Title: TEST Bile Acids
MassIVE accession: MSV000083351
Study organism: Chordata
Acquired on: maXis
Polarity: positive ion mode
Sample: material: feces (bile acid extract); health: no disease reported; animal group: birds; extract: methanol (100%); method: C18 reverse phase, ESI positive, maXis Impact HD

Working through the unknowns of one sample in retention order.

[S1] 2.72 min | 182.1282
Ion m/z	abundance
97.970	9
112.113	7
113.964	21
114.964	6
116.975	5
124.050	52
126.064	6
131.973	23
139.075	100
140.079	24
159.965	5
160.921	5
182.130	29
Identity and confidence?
Ion formula probably C9H16N3O+. This spectrum alone may not be enough to confirm it.

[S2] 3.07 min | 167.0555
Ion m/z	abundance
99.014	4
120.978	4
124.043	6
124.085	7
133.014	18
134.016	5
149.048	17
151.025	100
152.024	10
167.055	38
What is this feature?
Tentative formulas, best first: C6H15OS2+ (score 0.55, explains 44%). If right, neutral C6H14OS2, [M+H]+. Assuming C6H15OS2+: assigned ions: 151.025 C5H11OS2+, 133.014 C5H9S2+.

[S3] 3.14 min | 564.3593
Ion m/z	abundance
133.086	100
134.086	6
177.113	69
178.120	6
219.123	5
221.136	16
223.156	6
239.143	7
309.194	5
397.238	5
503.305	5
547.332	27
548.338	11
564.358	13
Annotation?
Likely dodecaethylene glycol, OCCOCCOCCOCCOCCOCCOCCOCCOCCOCCOCCOCCO (C24H50O13, [M+NH4]+). Likely class: Organooxygen compounds. Confidence 0.79.
Peak assignments: 133.086 = C6H13O3+ | 177.113 = C8H17O4+ | 219.123 = C10H19O5+ | 239.143 = C17H19O+ | 503.305 = C22H47O12+ | 547.332 = C24H51O13+ | 564.358 = C24H54NO13+ (precursor)
Ranked candidates for C24H50O13 [M+NH4]+: dodecaethylene glycol, OCCOCCOCCOCCOCCOCCOCCOCCOCCOCCOCCOCCO: 79% | other: 21%

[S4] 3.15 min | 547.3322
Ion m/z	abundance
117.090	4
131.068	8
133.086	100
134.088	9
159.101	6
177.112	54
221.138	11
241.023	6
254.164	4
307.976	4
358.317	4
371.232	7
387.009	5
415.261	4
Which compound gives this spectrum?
[M+H]+ of C24H50O13; best candidate, uncertain: dodecaethylene glycol, OCCOCCOCCOCCOCCOCCOCCOCCOCCOCCOCCOCCO. Confidence 0.70.
Peak assignments: 133.086 = C6H13O3+ | 159.101 = C8H15O3+ | 177.112 = C8H17O4+ | 221.138 = C10H21O5+
Ranked candidates for C24H50O13 [M+H]+: dodecaethylene glycol, OCCOCCOCCOCCOCCOCCOCCOCCOCCOCCOCCOCCO: 70% | OCCOCCOCCOCCOCCOCCCCOCCOCCOCCOCCOCCOO: 4% | other: 26%

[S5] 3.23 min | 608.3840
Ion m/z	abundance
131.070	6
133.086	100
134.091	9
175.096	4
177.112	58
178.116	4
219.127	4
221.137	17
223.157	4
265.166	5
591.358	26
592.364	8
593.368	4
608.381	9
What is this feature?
Likely HO-PEG13-OH, OCCOCCOCCOCCOCCOCCOCCOCCOCCOCCOCCOCCOCCO (C26H54O14, [M+NH4]+). Likely class: Organooxygen compounds. Confidence 0.83.
Peak assignments: 131.070 = C6H11O3+ | 133.086 = C6H13O3+ | 175.096 = C8H15O4+ | 177.112 = C8H17O4+ | 591.358 = C26H55O14+ | 608.381 = C26H58NO14+ (precursor)
Ranked candidates for C26H54O14 [M+NH4]+: HO-PEG13-OH, OCCOCCOCCOCCOCCOCCOCCOCCOCCOCCOCCOCCOCCO: 83% | other: 17%

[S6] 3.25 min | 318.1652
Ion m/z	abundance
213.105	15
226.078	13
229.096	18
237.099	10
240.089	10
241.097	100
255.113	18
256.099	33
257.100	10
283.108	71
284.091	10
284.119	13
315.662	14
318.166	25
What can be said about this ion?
Probably not a sample metabolite as such: calcium adduct ion, CaC13H30N2O2S+. Confidence 0.60.

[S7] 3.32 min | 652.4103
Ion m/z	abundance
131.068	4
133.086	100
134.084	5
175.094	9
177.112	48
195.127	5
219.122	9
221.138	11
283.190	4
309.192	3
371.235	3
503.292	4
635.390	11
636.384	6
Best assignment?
[M+NH4]+ of C28H58O15; best candidate, uncertain: HO-PEG14-OH, OCCOCCOCCOCCOCCOCCOCCOCCOCCOCCOCCOCCOCCOCCO. Likely class: Organooxygen compounds. Confidence 0.51.
Peak assignments: 133.086 = C6H13O3+ | 177.112 = C8H17O4+ | 219.122 = C10H19O5+ | 221.138 = C10H21O5+ | 283.190 = C16H27O4+
Ranked candidates for C28H58O15 [M+NH4]+: HO-PEG14-OH, OCCOCCOCCOCCOCCOCCOCCOCCOCCOCCOCCOCCOCCOCCO: 51% | other: 49%

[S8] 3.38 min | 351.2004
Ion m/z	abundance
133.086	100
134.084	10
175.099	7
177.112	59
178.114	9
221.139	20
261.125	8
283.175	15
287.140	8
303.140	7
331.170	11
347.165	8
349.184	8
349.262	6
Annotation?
Ion formula probably C16H31O8+. Confidence 0.56.
Peak assignments: 133.086 = C6H13O3+ | 177.112 = C8H17O4+ | 221.139 = C10H21O5+ | 283.175 = C12H27O7+

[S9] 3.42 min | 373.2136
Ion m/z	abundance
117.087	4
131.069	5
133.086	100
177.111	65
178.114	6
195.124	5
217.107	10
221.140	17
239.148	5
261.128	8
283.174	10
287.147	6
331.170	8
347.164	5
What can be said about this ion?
By mass alone: 133.086 C6H13O3+. Often a marker: 133.086 (polyethylene glycol unit); isomers are possible. Tentative formulas, best first: C19H34O5P+ (score 0.13, explains 38%).

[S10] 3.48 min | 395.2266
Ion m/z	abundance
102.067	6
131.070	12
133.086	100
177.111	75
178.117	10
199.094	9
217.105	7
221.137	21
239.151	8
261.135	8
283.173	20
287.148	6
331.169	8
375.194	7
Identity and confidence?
By mass alone: 133.086 C6H13O3+, 131.070 C6H11O3+. Often a marker: 133.086 (polyethylene glycol unit); isomers are possible.

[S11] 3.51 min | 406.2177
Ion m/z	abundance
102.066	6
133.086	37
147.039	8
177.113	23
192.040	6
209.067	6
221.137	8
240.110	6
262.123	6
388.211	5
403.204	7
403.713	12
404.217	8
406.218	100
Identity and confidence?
By mass alone: 133.086 C6H13O3+, 102.066 C3H8N3O+. Often a marker: 133.086 (polyethylene glycol unit); isomers are possible.

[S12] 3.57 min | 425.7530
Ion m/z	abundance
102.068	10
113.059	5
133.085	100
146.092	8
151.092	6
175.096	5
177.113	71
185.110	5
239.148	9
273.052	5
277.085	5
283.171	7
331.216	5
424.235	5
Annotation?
By mass alone: 146.092 C5H12N3O2+, 133.085 C6H13O3+. Often a marker: 133.085 (polyethylene glycol unit); isomers are possible.

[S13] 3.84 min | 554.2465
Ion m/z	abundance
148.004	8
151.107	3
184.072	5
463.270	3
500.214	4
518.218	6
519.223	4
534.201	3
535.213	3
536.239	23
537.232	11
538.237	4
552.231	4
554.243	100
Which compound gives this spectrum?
Neutral losses: 3 H2O to 500.214. By mass alone: 151.107 C5H15N2O3+.

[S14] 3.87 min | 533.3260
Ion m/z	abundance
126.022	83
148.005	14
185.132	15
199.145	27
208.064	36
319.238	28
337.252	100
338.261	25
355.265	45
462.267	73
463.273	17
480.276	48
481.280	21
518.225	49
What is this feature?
C26H49N2O7S+; most likely C26H45NO7S as [M+NH4]+. No structure assigned. Likely class: Steroids and steroid derivatives. Confidence 0.96.
Peak assignments: 126.022 = C2H8NO3S+ | 185.132 = C14H17+ | 208.064 = C7H14NO4S+ | 319.238 = C19H31N2O2+ | 338.261 = C24H34O+• | 462.267 = C26H40NO4S+ | 480.276 = C26H42NO5S+
Ranked candidates for C26H45NO7S [M+NH4]+: taurohyocholic acid, CC(CCC(=O)NCCS(=O)(=O)O)C1CCC2C3C(O)C(O)C4CC(O)CCC4(C)C3CCC12C: 30% | CC(CCC(=O)NCCS(=O)(=O)O)C1CCC2C3(O)CCC4CC(O)CCC4(C)C3CC(O)C12C: 15% | CC(CCC(=O)NCCS(=O)(=O)O)C1CCC2C3C(O)CC4CC(O)CCC4(C)C3(O)CCC12C: 3% | other: 52%

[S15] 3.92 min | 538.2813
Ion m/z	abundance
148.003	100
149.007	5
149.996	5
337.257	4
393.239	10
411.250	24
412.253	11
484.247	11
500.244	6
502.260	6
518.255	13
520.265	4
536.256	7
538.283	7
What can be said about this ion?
[M+Na]+ of C26H45NO7S; probably Taurocholic acid, CC(CCC(=O)NCCS(=O)(=O)O)C1CCC2C3C(O)CC4CC(O)CCC4(C)C3CC(O)C12C or a near isomer. Likely class: Steroids and steroid derivatives. Confidence 0.75.
Ranked candidates for C26H45NO7S [M+Na]+: taurohyocholic acid, CC(CCC(=O)NCCS(=O)(=O)O)C1CCC2C3C(O)C(O)C4CC(O)CCC4(C)C3CCC12C: 16% | Taurocholic acid, CC(CCC(=O)NCCS(=O)(=O)O)C1CCC2C3C(O)CC4CC(O)CCC4(C)C3CC(O)C12C: 12% | CC(CCC(=O)NCCS(=O)(=O)O)C1CCC2C3CC(O)C4CC(O)CCC4(C)C3CC(O)C12C: 4% | CC(CCC(=O)NCCS(=O)(=O)O)C1CCC2C3C(O)CC4CC(O)CCC4(C)C3C(O)CC12C: 3% | other: 65%

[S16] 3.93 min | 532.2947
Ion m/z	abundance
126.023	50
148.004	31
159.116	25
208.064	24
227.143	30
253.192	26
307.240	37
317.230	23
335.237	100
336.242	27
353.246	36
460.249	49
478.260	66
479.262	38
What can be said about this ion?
C26H46NO8S+; most likely C26H45NO8S as [M+H]+. No structure assigned. Likely class: Steroids and steroid derivatives. Confidence 0.86.
Peak assignments: 159.116 = C12H15+ | 208.064 = C7H14NO4S+ | 227.143 = C16H19O+ | 317.230 = C21H33S+ | 335.237 = C24H31O+ | 353.246 = C24H33O2+ | 460.249 = C23H40O7S+• | 478.260 = C26H40NO5S+
Ranked candidates for C26H45NO8S [M+H]+: CC(CC(O)C(=O)NCCS(=O)(=O)O)C1CCC2C3C(O)CC4CC(O)CCC4(C)C3CC(O)C12C: 45% | CC(CC(O)C(=O)NCCS(=O)(=O)O)C1CC(O)C2C3C(O)CC4CC(O)CCC4(C)C3CCC12C: 7% | other: 48%

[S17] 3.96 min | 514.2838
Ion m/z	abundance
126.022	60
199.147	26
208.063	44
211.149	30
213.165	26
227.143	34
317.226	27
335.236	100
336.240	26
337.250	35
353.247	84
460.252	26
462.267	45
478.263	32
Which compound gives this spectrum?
[M+H]+ of C26H43NO7S; best candidate, uncertain: 7-oxo-taurodeoxycholate, CC(CCC(=O)NCCS(=O)(=O)O)C1CCC2C3C(=O)CC4CC(O)CCC4(C)C3CC(O)C12C. Likely class: Steroids and steroid derivatives. Confidence 0.67.
Peak assignments: 126.022 = C2H8NO3S+ | 199.147 = C15H19+ | 208.063 = C7H14NO4S+ | 211.149 = C16H19+ | 227.143 = C16H19O+ | 317.226 = C24H29+ | 335.236 = C24H31O+ | 353.247 = C24H33O2+ | 460.252 = C26H38NO4S+
Ranked candidates for C26H43NO7S [M+H]+: 7-oxo-taurodeoxycholate, CC(CCC(=O)NCCS(=O)(=O)O)C1CCC2C3C(=O)CC4CC(O)CCC4(C)C3CC(O)C12C: 67% | other: 33%

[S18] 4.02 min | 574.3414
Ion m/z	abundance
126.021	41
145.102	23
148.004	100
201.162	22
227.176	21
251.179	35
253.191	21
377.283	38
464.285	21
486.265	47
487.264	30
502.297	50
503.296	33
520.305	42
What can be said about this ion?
Ion formula probably C29H52NO8S+.

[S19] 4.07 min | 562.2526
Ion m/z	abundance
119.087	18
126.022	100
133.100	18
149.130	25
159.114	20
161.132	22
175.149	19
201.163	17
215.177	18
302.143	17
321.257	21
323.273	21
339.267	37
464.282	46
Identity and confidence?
By mass alone: 161.132 C12H17+.

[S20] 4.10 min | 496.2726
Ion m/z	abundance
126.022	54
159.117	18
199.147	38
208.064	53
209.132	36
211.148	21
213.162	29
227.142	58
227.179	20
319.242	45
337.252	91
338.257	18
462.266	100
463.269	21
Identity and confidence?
Ion formula probably C26H42NO6S+. Likely class: Steroids and steroid derivatives. Confidence 0.77.
Peak assignments: 126.022 = C2H8NO3S+ | 159.117 = C12H15+ | 199.147 = C15H19+ | 208.064 = C7H14NO4S+ | 209.132 = C16H17+ | 211.148 = C16H19+ | 227.142 = C16H19O+ | 227.179 = C17H23+ | 319.242 = C24H31+ | 337.252 = C24H33O+

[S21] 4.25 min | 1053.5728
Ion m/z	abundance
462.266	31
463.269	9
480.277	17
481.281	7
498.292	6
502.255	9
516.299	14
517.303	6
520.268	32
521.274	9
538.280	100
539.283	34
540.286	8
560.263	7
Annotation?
Composition C52H90N2NaO14S2+; not identified further. Much of the strong signal is not assigned to this ion.

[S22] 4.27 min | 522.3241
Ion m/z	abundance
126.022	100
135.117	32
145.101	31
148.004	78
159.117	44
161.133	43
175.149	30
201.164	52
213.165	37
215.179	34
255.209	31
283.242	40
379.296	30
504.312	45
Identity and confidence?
Ion formula probably C29H48NO5S+. Confidence 0.71.
Peak assignments: 126.022 = C2H8NO3S+ | 135.117 = C10H15+ | 145.101 = C11H13+ | 159.117 = C12H15+ | 161.133 = C12H17+ | 201.164 = C15H21+ | 215.179 = C16H23+ | 283.242 = C21H31+ | 504.312 = C29H46NO4S+

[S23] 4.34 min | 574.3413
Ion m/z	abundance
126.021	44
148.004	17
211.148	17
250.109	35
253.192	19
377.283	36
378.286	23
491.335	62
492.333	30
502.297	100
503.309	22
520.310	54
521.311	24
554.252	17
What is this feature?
C29H52NO8S+; most likely C29H51NO8S as [M+H]+. No structure assigned. Likely class: Steroids and steroid derivatives. Confidence 0.81.
Peak assignments: 126.021 = C2H8NO3S+ | 211.148 = C16H19+ | 377.283 = C27H37O+ | 491.335 = C29H47O6+ | 492.333 = C25H50NO6S+ | 502.297 = C29H44NO4S+ | 520.310 = C29H46NO5S+

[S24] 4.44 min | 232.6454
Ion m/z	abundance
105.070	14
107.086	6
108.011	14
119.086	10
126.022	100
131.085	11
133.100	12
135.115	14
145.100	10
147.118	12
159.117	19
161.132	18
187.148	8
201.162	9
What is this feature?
No annotation.

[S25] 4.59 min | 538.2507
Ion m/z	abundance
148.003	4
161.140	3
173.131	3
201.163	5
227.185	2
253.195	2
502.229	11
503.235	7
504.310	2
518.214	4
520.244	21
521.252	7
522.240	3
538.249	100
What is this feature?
Neutral losses: 2 H2O to 502.229. By mass alone: 161.140 C6H17N4O+.

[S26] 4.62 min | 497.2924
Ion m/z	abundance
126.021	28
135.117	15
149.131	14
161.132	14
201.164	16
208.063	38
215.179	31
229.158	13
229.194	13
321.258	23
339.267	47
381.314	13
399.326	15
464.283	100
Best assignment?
Composition C27H45O6S+; not identified further. Another ion of the same compound would help confirm this.

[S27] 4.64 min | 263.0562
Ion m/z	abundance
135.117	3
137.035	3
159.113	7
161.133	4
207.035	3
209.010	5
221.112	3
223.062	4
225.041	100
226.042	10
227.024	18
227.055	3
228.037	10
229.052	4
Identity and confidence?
Likely siloxane background ion. Confidence 0.95.

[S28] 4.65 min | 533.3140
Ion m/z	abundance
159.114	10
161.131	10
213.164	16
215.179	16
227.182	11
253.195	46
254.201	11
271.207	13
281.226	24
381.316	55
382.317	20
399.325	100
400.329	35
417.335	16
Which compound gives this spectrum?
Composition C27H49O8S+; not identified further. A better scan would help confirm this.

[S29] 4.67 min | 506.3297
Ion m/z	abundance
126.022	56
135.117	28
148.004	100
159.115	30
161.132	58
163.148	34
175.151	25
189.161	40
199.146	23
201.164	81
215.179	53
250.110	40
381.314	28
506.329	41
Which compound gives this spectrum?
Composition C29H48NO4S+; not identified further. Likely class: Steroids and steroid derivatives. Confidence 1.00.
Peak assignments: 126.022 = C2H8NO3S+ | 135.117 = C10H15+ | 161.132 = C12H17+ | 163.148 = C12H19+ | 175.151 = C10H23S+ | 201.164 = C15H21+ | 215.179 = C16H23+ | 250.110 = C10H20NO4S+ | 381.314 = C27H41O+ | 506.329 = C29H48NO4S+ (precursor)
